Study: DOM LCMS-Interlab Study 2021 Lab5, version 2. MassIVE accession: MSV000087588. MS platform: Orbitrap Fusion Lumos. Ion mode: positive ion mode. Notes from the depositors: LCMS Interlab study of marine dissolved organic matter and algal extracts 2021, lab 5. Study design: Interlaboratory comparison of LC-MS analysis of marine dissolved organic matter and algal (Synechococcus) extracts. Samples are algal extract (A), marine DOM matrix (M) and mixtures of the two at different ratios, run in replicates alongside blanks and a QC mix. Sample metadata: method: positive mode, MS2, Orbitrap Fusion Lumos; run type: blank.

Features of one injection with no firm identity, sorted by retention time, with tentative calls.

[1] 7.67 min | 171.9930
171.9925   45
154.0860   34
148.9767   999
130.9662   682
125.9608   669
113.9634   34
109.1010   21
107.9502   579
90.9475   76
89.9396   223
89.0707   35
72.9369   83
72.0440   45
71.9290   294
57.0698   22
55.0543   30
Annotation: Reads as iron adduct ion (FeC4H8N2O2+). Estimated probability 0.90.

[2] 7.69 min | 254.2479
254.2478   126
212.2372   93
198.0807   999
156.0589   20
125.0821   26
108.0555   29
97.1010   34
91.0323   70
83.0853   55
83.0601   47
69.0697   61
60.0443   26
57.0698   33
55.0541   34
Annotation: Composition C16H32NO+; not identified further. A better scan would help confirm this. Much of the strong signal is not assigned to this ion.

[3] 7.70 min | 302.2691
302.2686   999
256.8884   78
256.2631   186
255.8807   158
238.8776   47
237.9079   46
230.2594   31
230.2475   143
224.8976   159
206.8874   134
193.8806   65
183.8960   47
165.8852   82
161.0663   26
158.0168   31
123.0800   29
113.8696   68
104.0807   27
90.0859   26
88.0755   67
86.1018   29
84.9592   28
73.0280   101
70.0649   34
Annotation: Tentative composition C17H36NO3+. The call may need more than this one scan.

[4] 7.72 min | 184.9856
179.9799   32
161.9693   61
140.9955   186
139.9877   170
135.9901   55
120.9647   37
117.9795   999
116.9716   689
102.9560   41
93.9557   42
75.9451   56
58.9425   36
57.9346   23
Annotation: Likely inorganic or metal-containing ion. Estimated probability 0.80.

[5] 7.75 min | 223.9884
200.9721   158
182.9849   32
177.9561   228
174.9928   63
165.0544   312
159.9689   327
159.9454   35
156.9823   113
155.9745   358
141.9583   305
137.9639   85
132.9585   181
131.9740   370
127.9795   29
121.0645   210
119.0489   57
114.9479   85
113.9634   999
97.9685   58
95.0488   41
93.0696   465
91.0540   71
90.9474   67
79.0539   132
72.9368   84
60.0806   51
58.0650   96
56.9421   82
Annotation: Likely inorganic or metal-containing ion. Estimated probability 0.80.

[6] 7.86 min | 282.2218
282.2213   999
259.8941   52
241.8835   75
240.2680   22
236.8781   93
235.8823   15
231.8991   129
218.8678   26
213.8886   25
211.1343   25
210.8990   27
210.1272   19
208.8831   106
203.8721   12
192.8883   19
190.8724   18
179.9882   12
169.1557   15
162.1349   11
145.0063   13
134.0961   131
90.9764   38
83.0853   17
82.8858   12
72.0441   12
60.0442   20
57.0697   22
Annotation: Tentative composition C20H28N+. The call may need more than this one scan.

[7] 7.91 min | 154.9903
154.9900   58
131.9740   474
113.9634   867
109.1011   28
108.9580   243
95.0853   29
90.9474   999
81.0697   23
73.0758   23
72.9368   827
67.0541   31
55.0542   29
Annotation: Likely inorganic or metal-containing ion. Estimated probability 0.80.

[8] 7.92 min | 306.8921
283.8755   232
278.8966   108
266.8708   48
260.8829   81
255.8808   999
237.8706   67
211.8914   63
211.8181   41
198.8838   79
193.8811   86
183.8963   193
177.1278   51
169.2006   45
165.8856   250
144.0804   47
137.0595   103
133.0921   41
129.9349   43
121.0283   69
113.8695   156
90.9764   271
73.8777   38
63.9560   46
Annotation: Likely inorganic or metal-containing ion. Estimated probability 0.80.
